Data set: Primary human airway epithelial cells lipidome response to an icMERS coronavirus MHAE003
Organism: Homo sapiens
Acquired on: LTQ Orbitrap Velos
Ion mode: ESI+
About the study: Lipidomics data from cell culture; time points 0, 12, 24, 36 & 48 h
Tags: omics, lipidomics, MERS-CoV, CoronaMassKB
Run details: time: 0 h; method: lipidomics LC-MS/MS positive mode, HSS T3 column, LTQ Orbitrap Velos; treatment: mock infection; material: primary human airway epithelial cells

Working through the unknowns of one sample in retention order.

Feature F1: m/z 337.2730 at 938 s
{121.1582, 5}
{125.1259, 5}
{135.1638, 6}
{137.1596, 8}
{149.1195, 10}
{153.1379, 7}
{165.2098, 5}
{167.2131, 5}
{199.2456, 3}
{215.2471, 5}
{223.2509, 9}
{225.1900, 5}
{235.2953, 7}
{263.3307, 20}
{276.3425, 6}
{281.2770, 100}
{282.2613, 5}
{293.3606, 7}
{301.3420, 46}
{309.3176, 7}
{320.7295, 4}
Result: Ion formula C21H37O3+; adduct and structure open. A better scan would help confirm this. Some main peaks are unassigned, so the spectrum may be mixed.

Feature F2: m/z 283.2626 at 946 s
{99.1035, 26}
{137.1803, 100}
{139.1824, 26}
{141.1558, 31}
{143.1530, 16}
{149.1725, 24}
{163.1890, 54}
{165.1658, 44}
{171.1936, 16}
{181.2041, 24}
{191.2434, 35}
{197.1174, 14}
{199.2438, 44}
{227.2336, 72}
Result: Tentative composition C18H35O2+. Some main peaks are unassigned, so the spectrum may be mixed.

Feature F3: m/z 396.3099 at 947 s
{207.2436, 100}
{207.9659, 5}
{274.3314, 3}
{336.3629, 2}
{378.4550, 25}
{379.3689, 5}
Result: Tentative composition C23H42NO4+. Some main peaks are unassigned, so the spectrum may be mixed.

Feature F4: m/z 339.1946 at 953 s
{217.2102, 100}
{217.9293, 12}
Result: Tentative composition C22H27O3+. Some main peaks are unassigned, so the spectrum may be mixed.

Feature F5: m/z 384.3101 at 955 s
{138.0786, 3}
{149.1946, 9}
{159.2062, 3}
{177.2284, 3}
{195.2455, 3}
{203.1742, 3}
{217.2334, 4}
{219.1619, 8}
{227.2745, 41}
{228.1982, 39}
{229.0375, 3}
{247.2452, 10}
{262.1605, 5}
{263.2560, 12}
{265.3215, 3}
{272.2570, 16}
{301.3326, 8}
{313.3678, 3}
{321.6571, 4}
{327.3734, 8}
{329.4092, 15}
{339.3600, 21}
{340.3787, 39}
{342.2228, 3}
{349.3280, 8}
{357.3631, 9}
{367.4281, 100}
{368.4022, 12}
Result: Tentative composition C22H42NO4+. A better scan would help confirm this. Some main peaks are unassigned, so the spectrum may be mixed.

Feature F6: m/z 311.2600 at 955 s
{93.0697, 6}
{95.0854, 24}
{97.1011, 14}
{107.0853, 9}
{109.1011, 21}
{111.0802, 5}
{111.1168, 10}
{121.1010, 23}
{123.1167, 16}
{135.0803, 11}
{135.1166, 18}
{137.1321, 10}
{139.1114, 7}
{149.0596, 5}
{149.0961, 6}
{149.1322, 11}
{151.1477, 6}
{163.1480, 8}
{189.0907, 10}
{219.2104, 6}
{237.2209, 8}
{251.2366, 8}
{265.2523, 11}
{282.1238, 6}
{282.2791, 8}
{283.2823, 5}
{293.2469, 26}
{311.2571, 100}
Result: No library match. No confident formula. Small ions: 163.1480 C12H19+, 149.1322 C11H17+, 135.1166 C10H15+, 123.1167 C9H15+, 121.1010 C9H13+, 111.1168 C8H15+, 109.1011 C8H13+, 107.0853 C8H11+, 97.1011 C7H13+, 95.0854 C7H11+, 93.0697 C7H9+.

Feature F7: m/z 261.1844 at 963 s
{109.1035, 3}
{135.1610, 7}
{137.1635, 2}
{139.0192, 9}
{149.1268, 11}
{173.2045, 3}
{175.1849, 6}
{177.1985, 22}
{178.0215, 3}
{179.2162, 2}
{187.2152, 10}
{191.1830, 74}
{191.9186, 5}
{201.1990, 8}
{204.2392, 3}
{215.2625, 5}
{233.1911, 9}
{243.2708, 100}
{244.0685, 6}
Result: Ion formula C17H25O2+; adduct and structure open. A better scan would help confirm this. Some main peaks are unassigned, so the spectrum may be mixed.

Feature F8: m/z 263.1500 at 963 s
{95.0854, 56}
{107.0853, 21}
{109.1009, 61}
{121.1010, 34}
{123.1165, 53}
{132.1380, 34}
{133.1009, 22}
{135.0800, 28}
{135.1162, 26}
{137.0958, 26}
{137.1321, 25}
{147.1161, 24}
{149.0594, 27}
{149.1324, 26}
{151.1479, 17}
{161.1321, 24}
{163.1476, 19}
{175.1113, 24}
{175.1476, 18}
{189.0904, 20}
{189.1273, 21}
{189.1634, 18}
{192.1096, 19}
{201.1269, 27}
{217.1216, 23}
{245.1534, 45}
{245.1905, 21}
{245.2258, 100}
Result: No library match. No confident formula. Small ions: 161.1321 C12H17+, 151.1479 C11H19+, 147.1161 C11H15+, 137.1321 C10H17+, 135.1162 C10H15+, 133.1009 C10H13+, 132.1380 C7H18NO+, 123.1165 C9H15+, 121.1010 C9H13+, 109.1009 C8H13+, 107.0853 C8H11+, 95.0854 C7H11+.

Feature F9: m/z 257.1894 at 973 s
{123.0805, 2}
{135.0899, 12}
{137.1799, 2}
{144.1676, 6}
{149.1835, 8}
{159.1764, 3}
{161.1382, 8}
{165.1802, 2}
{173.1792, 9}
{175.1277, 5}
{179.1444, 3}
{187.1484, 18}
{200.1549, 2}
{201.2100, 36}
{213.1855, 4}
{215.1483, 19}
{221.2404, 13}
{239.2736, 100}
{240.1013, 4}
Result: Ion formula C18H25O+; adduct and structure open. A better scan would help confirm this. Some main peaks are unassigned, so the spectrum may be mixed.

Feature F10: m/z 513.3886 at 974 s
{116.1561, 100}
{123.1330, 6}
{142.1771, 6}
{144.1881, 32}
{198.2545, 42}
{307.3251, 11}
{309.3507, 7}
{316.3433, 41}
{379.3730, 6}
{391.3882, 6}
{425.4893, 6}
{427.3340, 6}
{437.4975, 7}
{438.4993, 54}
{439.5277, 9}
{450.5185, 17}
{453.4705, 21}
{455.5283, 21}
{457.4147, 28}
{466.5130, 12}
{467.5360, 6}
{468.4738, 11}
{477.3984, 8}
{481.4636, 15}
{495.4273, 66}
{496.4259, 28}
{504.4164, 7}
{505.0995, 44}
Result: Ion formula C28H53N2O6+; adduct and structure open. A better scan would help confirm this. Some main peaks are unassigned, so the spectrum may be mixed.

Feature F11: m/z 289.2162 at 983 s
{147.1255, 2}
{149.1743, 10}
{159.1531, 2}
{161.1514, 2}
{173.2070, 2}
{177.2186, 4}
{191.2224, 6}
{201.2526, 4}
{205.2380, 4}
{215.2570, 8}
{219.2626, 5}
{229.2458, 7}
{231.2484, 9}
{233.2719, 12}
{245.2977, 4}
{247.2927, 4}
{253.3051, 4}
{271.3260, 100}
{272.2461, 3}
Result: Ion formula C19H29O2+; adduct and structure open. A better scan would help confirm this. Some main peaks are unassigned, so the spectrum may be mixed.

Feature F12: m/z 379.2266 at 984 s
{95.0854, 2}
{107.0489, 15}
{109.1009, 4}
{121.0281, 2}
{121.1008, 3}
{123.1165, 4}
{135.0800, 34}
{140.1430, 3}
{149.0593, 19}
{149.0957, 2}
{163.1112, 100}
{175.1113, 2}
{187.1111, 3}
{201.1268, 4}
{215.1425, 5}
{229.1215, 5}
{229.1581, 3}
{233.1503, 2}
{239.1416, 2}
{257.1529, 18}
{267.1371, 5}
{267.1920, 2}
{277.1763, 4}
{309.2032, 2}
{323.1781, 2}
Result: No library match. Candidate ion formulas, none certain: C25H31O3+ 0.82. Assuming C25H31O3+: fragment formulas: 267.1371 C18H19O2+, 257.1529 C17H21O2+, 229.1215 C15H17O2+, 215.1425 C15H19O+, 163.1112 C11H15O+, 149.0593 C9H9O2+, 135.0800 C9H11O+, 123.1165 C9H15+, 109.1009 C8H13+, 107.0489 C7H7O+.

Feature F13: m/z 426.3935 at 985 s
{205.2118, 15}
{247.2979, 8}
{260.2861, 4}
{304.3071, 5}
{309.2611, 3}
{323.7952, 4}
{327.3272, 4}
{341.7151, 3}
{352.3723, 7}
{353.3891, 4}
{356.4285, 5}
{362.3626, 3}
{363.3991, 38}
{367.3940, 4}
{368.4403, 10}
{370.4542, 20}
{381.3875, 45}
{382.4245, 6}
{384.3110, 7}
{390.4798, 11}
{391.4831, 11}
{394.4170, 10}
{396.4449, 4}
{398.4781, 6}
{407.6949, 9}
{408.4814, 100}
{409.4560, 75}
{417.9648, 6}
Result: Tentative composition C26H52NO3+. A better scan would help confirm this. Some main peaks are unassigned, so the spectrum may be mixed.

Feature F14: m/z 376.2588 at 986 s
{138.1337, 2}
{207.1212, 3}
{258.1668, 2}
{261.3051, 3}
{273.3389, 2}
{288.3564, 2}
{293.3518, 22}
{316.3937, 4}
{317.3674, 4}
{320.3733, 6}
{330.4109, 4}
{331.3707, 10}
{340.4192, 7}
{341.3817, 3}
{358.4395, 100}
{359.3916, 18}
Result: Tentative composition C21H34N3O3+. A better scan would help confirm this.

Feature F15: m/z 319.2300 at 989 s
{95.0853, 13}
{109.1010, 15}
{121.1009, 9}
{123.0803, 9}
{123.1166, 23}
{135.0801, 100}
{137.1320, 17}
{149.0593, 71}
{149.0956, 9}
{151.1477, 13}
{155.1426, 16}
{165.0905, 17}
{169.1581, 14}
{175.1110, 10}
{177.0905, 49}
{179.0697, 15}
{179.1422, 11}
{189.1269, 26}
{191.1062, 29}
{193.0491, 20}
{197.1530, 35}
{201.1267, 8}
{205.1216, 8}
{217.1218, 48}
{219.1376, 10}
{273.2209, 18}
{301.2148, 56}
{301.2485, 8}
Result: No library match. No confident formula. Small ions: 109.1010 C8H13+, 95.0853 C7H11+.

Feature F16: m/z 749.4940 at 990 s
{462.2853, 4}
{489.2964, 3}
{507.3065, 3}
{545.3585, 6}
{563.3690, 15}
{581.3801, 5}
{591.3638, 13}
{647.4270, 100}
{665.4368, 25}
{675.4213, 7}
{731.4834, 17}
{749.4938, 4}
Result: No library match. Candidate ion formulas, none certain: C46H69O8+ 0.74; C41H69N2O10+ 0.20. If right, neutral C46H68O8, [M+H]+. Assuming C46H69O8+: main product ions: 731.4834 C46H67O7+, 675.4213 C42H59O7+, 665.4368 C41H61O7+, 647.4270 C41H59O6+, 591.3638 C37H51O6+, 581.3801 C36H53O6+, 563.3690 C36H51O5+, 545.3585 C36H49O4+. Mass differences fit H2O to 731.4834.

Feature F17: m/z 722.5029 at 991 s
{103.0386, 2}
{117.0906, 3}
{121.0645, 17} C8H9O+
{131.0699, 8} C6H11O3+
{133.0856, 100} C6H13O3+
{135.0802, 2}
{147.0800, 14} C10H11O+
{149.0956, 7} C10H13O+
{163.1111, 5} C11H15O+
{165.0905, 19} C10H13O2+
{167.1063, 3}
{175.0960, 5} C8H15O4+
{177.1116, 21} C8H17O4+
{184.0729, 2}
{191.1062, 4} C12H15O2+
{193.1220, 5} C12H17O2+
{209.1167, 7} C12H17O3+
{211.1317, 3}
{221.1387, 3}
{247.2050, 50} C17H27O+
{273.2208, 8} C19H29O+
{289.2515, 4}
{291.2312, 70} C19H31O2+
{317.2471, 2}
{335.2564, 4}
Result: Tentatively CCCCCCCCCc1ccc(OCCOCCOCCOCCOCCOCCOCCOCCOCCOCCOCCO)cc1 or a related isomer (C37H68O12, [M+NH4]+).
Chance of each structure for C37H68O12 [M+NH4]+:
- CCCCCCCCCc1ccc(OCCOCCOCCOCCOCCOCCOCCOCCOCCOCCOCCO)cc1 0.39
- CCCCCCC(C)(C)c1ccc(OCCOCCOCCOCCOCCOCCOCCOCCOCCOCCOCCO)cc1 0.05
- CCC(C)CCC(CC)c1ccc(OCCOCCOCCOCCOCCOCCOCCOCCOCCOCCOCCO)cc1 0.05
- CCCCCC(C)(CC)c1ccc(OCCOCCOCCOCCOCCOCCOCCOCCOCCOCCOCCO)cc1 0.04
- not listed 0.47

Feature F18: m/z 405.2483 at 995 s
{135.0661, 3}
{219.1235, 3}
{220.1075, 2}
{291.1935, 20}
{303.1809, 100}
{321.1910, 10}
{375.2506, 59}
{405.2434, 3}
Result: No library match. Candidate ion formulas, none certain: C21H33N4O4+ 0.09.

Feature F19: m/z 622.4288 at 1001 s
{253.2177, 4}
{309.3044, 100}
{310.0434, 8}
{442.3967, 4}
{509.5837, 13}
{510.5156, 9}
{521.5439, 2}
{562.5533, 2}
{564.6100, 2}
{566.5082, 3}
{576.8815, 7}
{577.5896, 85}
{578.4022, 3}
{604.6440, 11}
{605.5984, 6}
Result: Ion formula C35H60NO8+; adduct and structure open. A better scan would help confirm this. Some main peaks are unassigned, so the spectrum may be mixed.
